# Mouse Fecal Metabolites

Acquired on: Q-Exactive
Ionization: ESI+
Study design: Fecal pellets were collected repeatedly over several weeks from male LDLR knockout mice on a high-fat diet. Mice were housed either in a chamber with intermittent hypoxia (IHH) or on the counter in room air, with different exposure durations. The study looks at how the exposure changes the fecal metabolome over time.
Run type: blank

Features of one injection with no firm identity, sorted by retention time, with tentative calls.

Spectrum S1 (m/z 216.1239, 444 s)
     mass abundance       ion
  97.0771     0.286 C5H9N2+
 122.0716     0.303 C6H8N3+ loss of C5H6N2
 133.0653     0.464
 134.0715     0.931 C7H8N3+ loss of C4H6N2
 135.0668     0.333 C6H7N4+ loss of C5H7N
 136.0887     0.380
 148.0889     0.286
 149.0842     0.252
 173.0824     1.000 C9H9N4+ loss of C2H5N
 174.0905     0.680 C9H10N4+•
 175.0979     0.949 C9H11N4+ loss of C2H3N
 176.0951     0.348
 176.1067     0.491 C9H12N4+•
 216.1247     0.892 C11H14N5+ (precursor)
Assignment: Composition C11H14N5+; not identified further. This scan alone may not settle the call. (p = 0.91)

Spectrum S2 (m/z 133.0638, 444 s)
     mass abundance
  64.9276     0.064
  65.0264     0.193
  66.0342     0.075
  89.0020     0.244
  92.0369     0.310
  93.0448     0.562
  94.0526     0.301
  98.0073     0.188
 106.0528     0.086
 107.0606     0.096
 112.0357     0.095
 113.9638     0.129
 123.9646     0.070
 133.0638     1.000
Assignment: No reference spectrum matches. No formula scored well. Precursor loses HCN to 106.0528. Fragments with one fitting formula: 93.0448 C5H5N2+, 66.0342 C4H4N+.

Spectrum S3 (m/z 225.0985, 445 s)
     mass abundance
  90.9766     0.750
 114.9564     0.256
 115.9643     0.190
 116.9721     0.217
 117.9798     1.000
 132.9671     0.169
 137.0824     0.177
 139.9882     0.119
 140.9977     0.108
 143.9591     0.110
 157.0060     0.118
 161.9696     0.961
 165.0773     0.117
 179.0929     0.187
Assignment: Tentative composition C9H13N4O3+. This spectrum alone may not be enough to confirm it. Some main peaks are unassigned, so the spectrum may be mixed.
